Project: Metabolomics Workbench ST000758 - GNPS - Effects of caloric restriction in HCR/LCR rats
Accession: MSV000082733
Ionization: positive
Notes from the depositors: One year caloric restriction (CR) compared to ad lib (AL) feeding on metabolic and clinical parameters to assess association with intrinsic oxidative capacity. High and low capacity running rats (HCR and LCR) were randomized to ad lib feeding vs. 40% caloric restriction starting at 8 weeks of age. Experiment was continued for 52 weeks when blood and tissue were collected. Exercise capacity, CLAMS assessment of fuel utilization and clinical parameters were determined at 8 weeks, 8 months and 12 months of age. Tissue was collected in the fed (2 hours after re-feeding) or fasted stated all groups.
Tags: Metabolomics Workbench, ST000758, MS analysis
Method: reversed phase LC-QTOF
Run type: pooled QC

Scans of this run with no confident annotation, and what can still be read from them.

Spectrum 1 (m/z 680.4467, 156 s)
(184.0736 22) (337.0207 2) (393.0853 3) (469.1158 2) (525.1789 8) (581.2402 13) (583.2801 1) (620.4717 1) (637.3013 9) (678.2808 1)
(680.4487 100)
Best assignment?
Best ion formula, uncertain: C34H67NO10P+.

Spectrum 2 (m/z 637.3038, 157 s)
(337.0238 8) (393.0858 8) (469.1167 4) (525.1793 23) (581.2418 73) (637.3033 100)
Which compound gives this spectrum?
Best ion formula, uncertain: C33H51O8P2+. Another ion of the same compound would help confirm this. (p = 0.76).
Peak assignments: 637.3033 precursor | 581.2418 C29H43O8P2+ loss of C4H8 | 525.1793 C25H35O8P2+ | 469.1167 C21H27O8P2+ | 393.0858 C15H23O8P2+ | 337.0238 C11H15O8P2+

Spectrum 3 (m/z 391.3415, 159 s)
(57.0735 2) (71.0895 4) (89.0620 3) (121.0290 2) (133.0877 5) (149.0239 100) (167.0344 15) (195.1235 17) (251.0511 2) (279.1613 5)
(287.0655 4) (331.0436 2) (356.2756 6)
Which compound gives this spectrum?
Composition C22H47O5+; not identified further. Another ion of the same compound would help confirm this.

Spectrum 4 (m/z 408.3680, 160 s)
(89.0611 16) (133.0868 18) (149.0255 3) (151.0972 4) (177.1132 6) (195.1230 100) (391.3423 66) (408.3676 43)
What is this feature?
[M+NH4]+ of C22H46O5; a weak lead is 2-[2-[2-(2-tetradecoxyethoxy)ethoxy]ethoxy]ethanol, CCCCCCCCCCCCCCOCCOCCOCCOCCO or something close to it. (p = 0.51).
Structure candidates for C22H46O5 [M+NH4]+, most likely first: 0.51 2-[2-[2-(2-tetradecoxyethoxy)ethoxy]ethoxy]ethanol, CCCCCCCCCCCCCCOCCOCCOCCOCCO | 0.49 something else
Peak assignments: 408.3676 precursor | 391.3423 C22H47O5+ loss of NH3 | 195.1230 C8H19O5+

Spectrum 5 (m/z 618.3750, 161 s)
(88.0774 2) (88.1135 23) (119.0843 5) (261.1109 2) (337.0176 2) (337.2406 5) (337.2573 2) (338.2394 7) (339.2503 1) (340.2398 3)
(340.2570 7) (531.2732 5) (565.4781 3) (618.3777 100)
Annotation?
Best ion formula, uncertain: C29H58NNaO9P+. Another ion of the same compound would help confirm this.

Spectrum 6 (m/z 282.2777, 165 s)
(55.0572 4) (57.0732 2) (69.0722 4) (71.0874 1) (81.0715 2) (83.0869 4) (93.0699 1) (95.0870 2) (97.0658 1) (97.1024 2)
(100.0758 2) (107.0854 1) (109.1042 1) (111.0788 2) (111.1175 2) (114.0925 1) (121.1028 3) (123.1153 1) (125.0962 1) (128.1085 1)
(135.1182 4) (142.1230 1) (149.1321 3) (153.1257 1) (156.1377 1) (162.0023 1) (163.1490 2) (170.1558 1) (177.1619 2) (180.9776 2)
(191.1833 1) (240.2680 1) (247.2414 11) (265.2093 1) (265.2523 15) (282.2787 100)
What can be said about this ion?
Composition C18H36NO+; not identified further. A better scan would help confirm this.

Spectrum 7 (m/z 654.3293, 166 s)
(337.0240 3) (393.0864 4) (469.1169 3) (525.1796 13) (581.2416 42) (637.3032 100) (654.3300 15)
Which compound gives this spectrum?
[M+NH4]+ of C33H50O8P2; best candidate, uncertain: CC(C)(C)c1ccc(OP2(=O)OCC3(CO2)COP(=O)(Oc2ccc(C(C)(C)C)cc2C(C)(C)C)OC3)c(C(C)(C)C)c1. (p = 0.63).
Structure candidates for C33H50O8P2 [M+NH4]+, most likely first: 0.63 CC(C)(C)c1ccc(OP2(=O)OCC3(CO2)COP(=O)(Oc2ccc(C(C)(C)C)cc2C(C)(C)C)OC3)c(C(C)(C)C)c1 | 0.37 something else
Peak assignments: 654.3300 precursor | 637.3032 C33H51O8P2+ loss of NH3 | 581.2416 C29H43O8P2+ loss of C4H11N | 525.1796 C25H35O8P2+ | 393.0864 C15H23O8P2+

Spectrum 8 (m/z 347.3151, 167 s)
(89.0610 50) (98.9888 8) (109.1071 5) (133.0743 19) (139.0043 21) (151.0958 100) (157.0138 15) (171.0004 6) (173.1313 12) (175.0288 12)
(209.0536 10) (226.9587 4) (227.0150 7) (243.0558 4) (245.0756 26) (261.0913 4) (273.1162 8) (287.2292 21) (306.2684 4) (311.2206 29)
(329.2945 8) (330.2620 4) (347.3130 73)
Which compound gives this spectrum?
Best ion formula, uncertain: C20H43O4+.
